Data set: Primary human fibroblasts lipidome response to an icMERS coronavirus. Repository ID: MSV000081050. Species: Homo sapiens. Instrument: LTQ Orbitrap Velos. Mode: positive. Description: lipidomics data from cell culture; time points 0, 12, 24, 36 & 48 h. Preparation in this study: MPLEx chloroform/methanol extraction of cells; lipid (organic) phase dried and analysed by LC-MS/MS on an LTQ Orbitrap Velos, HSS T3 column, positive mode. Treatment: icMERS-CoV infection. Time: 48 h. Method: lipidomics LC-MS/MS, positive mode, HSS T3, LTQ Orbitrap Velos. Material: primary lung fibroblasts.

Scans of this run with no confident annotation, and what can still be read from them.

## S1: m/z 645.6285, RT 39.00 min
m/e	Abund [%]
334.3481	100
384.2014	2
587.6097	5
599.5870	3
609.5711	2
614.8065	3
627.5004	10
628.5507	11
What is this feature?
Ranked ion formulas (unconfirmed): C42H81N2O2+ 0.10.

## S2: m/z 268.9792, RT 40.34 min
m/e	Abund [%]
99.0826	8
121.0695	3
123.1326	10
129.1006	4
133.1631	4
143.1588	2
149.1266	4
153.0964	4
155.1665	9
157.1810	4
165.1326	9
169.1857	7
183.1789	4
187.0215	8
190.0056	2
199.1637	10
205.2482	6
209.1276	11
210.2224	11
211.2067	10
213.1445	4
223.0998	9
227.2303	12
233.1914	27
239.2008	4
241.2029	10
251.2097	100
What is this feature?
Likely inorganic or metal-containing ion. A better scan would help confirm this.

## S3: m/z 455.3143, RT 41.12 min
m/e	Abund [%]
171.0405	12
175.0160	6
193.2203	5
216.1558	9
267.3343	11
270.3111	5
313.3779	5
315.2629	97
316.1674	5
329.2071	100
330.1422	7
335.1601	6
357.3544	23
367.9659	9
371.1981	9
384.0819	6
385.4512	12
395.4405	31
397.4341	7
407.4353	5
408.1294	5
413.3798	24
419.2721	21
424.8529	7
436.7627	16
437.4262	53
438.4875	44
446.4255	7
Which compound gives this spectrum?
Best ion formula, uncertain: C27H44NaO4+. Another ion of the same compound would help confirm this.

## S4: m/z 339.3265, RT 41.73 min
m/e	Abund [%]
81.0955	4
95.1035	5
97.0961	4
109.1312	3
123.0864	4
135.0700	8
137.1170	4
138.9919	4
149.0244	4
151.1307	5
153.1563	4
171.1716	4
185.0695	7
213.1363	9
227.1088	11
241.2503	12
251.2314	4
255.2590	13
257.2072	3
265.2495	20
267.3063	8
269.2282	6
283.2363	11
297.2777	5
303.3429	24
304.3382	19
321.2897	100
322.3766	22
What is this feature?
Best ion formula, uncertain: C22H43O2+. Some main peaks are unassigned, so the spectrum may be mixed.

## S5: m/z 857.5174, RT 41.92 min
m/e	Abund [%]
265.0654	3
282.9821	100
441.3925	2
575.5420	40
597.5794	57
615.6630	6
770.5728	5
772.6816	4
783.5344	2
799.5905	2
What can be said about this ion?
C43H79NaO13P+; most likely C43H79O13P as [M+Na]+. No structure assigned. Class: Glycerophospholipids. A better scan would help confirm this.
Fragment ions: 282.9821 = C5H9NaO10P+; 575.5420 = C38H71O3+

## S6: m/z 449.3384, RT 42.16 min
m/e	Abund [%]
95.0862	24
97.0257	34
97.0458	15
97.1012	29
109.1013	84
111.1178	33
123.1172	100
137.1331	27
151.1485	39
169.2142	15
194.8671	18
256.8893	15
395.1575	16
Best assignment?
Fragments with one fitting formula: 151.1485 C11H19+, 137.1331 C10H17+, 123.1172 C9H15+, 111.1178 C8H15+, 109.1013 C8H13+, 97.1012 C7H13+, 95.0862 C7H11+.

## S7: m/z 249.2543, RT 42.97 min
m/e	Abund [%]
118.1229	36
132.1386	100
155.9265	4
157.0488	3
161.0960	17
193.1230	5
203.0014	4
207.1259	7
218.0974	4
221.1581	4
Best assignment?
Fragments with one fitting formula: 132.1386 C7H18NO+, 118.1229 C6H16NO+.

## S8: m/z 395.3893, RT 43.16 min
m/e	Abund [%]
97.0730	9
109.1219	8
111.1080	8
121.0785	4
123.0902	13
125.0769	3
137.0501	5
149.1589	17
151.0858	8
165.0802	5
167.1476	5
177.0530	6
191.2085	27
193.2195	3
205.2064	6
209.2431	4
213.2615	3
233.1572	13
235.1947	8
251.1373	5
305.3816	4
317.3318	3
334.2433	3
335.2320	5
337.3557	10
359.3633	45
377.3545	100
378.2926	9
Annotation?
Ion formula C26H51O2+; adduct and structure open. A better scan would help confirm this. Some main peaks are unassigned, so the spectrum may be mixed.

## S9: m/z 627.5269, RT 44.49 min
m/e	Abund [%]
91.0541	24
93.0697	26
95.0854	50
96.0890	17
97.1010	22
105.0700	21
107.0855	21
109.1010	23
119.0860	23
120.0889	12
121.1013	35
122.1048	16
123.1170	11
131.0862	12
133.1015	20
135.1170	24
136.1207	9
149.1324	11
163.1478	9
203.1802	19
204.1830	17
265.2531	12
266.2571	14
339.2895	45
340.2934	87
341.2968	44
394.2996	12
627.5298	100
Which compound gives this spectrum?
Best ion formula, uncertain: C41H69O4+. The selected precursor is its M+2 isotope peak.

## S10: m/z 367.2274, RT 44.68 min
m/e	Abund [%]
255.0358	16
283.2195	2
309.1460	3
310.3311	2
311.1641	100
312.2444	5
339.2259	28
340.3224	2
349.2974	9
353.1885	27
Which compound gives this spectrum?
Best ion formula, uncertain: C24H31O3+.
Fragment ions: 311.1641 = C20H23O3+ (C4H8 lost)

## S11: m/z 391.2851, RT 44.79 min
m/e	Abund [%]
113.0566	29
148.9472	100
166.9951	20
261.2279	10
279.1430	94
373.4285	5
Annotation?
Best ion formula, uncertain: C24H39O4+. Some main peaks are unassigned, so the spectrum may be mixed.

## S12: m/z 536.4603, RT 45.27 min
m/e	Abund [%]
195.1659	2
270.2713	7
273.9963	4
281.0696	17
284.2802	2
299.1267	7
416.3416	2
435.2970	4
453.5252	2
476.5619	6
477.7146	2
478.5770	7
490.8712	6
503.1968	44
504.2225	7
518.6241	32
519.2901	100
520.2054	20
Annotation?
Likely siloxane background ion. A better scan would help confirm this.

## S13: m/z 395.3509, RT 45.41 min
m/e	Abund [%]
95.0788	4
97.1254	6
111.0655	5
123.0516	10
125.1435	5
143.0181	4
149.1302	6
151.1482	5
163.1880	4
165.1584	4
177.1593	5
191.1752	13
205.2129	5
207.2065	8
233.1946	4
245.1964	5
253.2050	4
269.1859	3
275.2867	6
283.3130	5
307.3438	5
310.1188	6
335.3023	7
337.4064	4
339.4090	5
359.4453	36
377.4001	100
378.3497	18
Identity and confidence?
Best ion formula, uncertain: C25H47O3+. A better scan would help confirm this. Some main peaks are unassigned, so the spectrum may be mixed.

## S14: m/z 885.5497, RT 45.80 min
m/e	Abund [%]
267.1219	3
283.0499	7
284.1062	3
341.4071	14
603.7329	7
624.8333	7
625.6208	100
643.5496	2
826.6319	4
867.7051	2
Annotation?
Ion formula C47H82O13P+; adduct and structure open. A better scan would help confirm this. Some main peaks are unassigned, so the spectrum may be mixed.

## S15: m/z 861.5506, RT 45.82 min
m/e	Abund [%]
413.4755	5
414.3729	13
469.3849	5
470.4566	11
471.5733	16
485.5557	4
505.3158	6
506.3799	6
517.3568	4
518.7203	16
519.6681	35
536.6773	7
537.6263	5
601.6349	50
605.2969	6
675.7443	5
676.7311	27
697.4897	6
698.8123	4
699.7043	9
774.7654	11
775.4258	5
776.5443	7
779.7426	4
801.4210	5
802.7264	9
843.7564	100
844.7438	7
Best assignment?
Best ion formula, uncertain: C45H82O13P+. Another ion of the same compound would help confirm this. Some main peaks are unassigned, so the spectrum may be mixed.

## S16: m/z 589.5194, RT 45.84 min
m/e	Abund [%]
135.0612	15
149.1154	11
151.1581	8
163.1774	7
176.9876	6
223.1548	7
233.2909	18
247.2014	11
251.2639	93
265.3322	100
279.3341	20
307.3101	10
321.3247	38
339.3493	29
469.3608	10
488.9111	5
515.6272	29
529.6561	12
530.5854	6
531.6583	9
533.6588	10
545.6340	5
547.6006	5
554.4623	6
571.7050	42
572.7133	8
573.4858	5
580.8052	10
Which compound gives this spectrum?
Ion formula C38H69O4+; adduct and structure open. A better scan would help confirm this. Some main peaks are unassigned, so the spectrum may be mixed.

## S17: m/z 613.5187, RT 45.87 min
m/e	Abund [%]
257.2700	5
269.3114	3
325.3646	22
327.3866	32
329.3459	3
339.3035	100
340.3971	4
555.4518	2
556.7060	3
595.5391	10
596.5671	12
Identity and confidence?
Best ion formula, uncertain: C40H69O4+.
Fragment ions: 339.3035 = C25H39+

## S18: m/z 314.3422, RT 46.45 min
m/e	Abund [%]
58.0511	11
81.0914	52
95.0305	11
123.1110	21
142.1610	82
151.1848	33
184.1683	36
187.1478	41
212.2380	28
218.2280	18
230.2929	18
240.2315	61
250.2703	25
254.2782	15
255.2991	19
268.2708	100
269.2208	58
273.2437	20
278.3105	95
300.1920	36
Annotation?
Best ion formula, uncertain: C20H44NO+. A better scan would help confirm this. Some main peaks are unassigned, so the spectrum may be mixed.

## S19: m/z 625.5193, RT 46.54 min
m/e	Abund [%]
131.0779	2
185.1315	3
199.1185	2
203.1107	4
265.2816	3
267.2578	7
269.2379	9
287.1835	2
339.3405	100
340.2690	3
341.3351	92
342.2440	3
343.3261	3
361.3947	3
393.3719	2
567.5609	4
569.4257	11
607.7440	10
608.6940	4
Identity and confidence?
Ion formula C41H69O4+; adduct and structure open. A better scan would help confirm this. Some main peaks are unassigned, so the spectrum may be mixed.
